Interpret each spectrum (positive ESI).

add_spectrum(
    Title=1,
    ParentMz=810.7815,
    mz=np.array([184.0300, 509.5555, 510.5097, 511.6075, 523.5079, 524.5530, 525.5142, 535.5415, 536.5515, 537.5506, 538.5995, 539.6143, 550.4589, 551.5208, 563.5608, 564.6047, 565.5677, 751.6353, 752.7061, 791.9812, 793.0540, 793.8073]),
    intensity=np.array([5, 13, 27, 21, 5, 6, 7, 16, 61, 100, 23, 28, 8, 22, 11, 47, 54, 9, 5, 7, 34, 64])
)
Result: Tentative composition C51H102NO5+. The selected precursor is its M+2 isotope peak. Retention 71.7 min.

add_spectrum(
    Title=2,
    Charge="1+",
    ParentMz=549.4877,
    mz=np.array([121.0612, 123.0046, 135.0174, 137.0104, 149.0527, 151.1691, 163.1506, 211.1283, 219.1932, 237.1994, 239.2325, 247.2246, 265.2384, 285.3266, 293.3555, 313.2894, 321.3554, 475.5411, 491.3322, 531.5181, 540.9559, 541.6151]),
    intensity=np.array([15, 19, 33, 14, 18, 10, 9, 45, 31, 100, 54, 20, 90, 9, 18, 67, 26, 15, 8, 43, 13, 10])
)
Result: The ion is C35H65O4+. This scan alone may not settle the call. Retention 71.7 min.

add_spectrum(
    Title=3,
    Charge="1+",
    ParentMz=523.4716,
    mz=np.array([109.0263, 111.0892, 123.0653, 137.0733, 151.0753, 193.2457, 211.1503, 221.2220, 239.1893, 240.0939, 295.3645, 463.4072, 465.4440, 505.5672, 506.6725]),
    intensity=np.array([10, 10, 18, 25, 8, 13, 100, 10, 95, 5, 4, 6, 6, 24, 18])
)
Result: The ion is C33H63O4+. This scan alone may not settle the call. Retention 71.8 min.

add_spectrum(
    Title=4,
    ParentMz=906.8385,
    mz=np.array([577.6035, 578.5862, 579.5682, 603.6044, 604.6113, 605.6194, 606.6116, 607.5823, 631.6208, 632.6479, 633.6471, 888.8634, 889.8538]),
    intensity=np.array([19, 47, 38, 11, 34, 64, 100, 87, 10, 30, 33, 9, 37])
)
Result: Tentative composition C57H110NO6+. The selected precursor is its M+2 isotope peak. Retention 71.8 min.

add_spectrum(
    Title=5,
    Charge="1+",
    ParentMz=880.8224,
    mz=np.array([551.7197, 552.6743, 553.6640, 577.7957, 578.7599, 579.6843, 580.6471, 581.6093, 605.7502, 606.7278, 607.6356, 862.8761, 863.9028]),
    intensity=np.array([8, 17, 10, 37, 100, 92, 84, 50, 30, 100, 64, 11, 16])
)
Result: Tentative composition C55H108NO6+. The selected precursor is its M+2 isotope peak. Retention 71.8 min.

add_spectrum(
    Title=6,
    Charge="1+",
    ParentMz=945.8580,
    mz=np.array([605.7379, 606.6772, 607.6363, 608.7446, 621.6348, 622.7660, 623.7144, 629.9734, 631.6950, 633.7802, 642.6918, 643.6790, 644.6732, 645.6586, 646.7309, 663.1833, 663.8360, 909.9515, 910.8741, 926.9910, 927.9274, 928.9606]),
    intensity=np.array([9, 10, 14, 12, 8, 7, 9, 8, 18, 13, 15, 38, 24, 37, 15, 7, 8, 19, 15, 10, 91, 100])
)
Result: Tentative composition C59H113N2O6+. This ion alone may not settle the call. Retention 71.9 min.

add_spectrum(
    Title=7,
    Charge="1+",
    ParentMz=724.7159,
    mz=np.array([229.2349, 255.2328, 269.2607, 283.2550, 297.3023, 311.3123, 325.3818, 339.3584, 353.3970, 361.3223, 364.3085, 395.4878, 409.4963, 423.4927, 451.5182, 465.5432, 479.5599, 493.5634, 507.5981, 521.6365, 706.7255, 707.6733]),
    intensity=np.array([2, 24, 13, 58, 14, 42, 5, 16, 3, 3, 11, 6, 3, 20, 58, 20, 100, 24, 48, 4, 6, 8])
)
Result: Tentative composition C46H94NO4+. This scan alone may not settle the call. Retention 71.9 min.

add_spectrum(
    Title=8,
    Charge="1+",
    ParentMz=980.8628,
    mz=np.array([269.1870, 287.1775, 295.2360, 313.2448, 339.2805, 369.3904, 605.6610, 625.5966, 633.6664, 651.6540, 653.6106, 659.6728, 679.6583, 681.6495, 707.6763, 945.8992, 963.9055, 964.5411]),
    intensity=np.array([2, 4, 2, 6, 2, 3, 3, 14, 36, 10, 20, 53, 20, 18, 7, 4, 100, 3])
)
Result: Tentative composition C63H114NO6+. Retention 71.9 min.

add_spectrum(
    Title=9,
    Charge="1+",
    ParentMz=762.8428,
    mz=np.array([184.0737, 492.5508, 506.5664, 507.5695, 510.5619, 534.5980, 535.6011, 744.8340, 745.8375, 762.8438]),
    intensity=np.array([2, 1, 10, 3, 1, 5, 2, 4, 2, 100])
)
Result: Tentatively hexadecyl-hydroxy-dioctadecylazanium, CCCCCCCCCCCCCCCCCC[N+](O)(CCCCCCCCCCCCCCCC)CCCCCCCCCCCCCCCCCC or a related isomer (C52H108NO, [M]+). Confidence 0.69. Retention 72.0 min.
Fragment ions: 492.5508: C34H70N+; 506.5664: C35H72N+; 510.5619: C34H72NO+; 534.5980: C37H76N+; 744.8340: C52H106N+ loss of H2O; 762.8438: C52H108NO+ (precursor)
Chance of each structure for C52H108NO [M]+: hexadecyl-hydroxy-dioctadecylazanium, CCCCCCCCCCCCCCCCCC[N+](O)(CCCCCCCCCCCCCCCC)CCCCCCCCCCCCCCCCCC, p=0.69; other, p=0.31

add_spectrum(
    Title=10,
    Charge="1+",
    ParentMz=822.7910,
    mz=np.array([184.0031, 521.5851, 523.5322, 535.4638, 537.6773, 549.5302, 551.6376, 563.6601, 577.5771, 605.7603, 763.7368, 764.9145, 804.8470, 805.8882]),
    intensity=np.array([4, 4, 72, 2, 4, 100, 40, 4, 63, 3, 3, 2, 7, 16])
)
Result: Tentative composition C52H104NO5+. Retention 72.1 min.

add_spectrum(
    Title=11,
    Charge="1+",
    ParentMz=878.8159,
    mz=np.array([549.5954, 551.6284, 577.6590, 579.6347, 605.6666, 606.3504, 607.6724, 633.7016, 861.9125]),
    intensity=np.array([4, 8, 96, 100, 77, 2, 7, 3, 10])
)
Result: Tentative composition C55H108NO6+. This scan alone may not settle the call. Retention 72.1 min.

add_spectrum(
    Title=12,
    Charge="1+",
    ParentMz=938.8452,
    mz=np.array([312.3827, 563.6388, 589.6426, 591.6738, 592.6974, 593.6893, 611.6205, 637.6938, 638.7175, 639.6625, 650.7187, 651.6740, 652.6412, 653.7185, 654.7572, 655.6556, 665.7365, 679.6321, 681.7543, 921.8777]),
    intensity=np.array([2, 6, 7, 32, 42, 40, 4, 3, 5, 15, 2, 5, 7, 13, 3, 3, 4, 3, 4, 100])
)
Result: Tentative composition C61H110NO5+. The selected precursor is its M+2 isotope peak. Retention 72.2 min.

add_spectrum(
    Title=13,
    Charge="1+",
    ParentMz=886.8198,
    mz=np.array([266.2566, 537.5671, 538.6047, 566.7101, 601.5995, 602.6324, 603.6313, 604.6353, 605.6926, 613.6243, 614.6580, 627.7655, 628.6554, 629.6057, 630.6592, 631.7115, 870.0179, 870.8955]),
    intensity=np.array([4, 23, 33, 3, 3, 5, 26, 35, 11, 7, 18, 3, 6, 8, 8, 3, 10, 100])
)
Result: Tentative composition C57H108NO5+. This scan alone may not settle the call. Retention 72.2 min.

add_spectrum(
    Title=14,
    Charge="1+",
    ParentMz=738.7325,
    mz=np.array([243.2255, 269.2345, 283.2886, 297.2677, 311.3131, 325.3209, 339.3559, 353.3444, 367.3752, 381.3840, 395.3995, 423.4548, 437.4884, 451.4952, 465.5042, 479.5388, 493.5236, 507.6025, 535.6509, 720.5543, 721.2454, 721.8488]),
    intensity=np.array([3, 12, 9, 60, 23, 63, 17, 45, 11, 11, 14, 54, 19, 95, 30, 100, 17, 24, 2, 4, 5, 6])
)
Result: Tentative composition C47H96NO4+. Retention 72.2 min.

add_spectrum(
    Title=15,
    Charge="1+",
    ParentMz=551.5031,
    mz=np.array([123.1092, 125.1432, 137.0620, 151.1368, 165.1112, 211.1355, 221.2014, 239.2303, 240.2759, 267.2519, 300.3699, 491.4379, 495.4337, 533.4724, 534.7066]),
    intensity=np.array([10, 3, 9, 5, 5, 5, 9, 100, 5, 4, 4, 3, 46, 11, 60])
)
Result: The ion is C35H67O4+. This scan alone may not settle the call. Retention 72.2 min.

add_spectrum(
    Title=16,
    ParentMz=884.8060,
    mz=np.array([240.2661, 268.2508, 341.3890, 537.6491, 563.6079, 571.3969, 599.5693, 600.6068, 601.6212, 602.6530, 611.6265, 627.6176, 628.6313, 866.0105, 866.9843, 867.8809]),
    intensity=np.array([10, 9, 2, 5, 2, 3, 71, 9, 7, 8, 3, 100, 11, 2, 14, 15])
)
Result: Tentative composition C57H106NO5+. Retention 72.2 min.

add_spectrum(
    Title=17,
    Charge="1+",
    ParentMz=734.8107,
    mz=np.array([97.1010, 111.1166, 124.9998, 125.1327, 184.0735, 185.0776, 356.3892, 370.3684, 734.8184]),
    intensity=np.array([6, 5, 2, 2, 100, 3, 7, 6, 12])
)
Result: Low-mass fragments fit 111.1166 C8H15+, 97.1010 C7H13+. Formula: undetermined. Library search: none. Retention 72.3 min.

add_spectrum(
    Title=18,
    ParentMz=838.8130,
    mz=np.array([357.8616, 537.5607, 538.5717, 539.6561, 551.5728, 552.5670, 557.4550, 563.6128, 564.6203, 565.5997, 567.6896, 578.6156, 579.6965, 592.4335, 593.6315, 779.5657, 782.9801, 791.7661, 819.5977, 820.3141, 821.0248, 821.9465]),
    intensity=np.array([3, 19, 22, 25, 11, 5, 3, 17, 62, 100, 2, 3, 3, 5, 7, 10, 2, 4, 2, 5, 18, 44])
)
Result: Tentative composition C53H106NO5+. The selected precursor is its M+2 isotope peak. Retention 72.3 min.

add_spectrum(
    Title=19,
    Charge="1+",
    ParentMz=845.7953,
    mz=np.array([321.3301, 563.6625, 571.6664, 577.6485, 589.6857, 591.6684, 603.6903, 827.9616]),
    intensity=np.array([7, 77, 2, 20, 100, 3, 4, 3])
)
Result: Tentative composition C55H105O5+. This scan alone may not settle the call. Retention 72.4 min.

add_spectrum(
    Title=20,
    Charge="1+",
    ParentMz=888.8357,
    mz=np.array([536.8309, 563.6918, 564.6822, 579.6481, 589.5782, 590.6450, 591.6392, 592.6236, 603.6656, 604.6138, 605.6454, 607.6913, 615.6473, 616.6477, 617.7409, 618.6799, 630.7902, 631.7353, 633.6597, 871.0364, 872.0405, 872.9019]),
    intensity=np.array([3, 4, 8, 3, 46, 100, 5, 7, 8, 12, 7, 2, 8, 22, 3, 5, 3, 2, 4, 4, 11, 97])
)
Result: Tentative composition C57H110NO5+. This scan alone may not settle the call. Retention 72.4 min.

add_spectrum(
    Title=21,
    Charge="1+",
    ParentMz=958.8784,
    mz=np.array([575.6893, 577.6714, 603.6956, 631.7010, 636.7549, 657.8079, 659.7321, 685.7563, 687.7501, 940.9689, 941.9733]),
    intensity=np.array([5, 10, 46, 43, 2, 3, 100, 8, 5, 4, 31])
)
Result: The ion is C61H116NO6+. Likely class: Glycerolipids. This scan alone may not settle the call. Confidence 0.98. Retention 72.4 min.
Fragment ions: 685.7563: C49H97+

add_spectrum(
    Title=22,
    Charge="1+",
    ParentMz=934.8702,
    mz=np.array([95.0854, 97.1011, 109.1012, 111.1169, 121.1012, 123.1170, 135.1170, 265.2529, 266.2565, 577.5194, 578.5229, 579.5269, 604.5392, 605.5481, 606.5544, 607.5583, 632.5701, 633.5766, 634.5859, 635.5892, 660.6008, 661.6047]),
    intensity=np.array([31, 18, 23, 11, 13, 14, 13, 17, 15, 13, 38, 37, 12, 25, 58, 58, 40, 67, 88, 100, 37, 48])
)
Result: The ion is C59H114NO6+. The selected precursor is its M+2 isotope peak. Retention 72.5 min.

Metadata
Source: Homo sapiens
Instrument: LTQ Orbitrap Velos
Sample: treatment: MERS-CoV delta16 mutant infection; time: 18 hours; material: Calu-3 2B4 cells; method: lipidomics, positive mode
Dataset: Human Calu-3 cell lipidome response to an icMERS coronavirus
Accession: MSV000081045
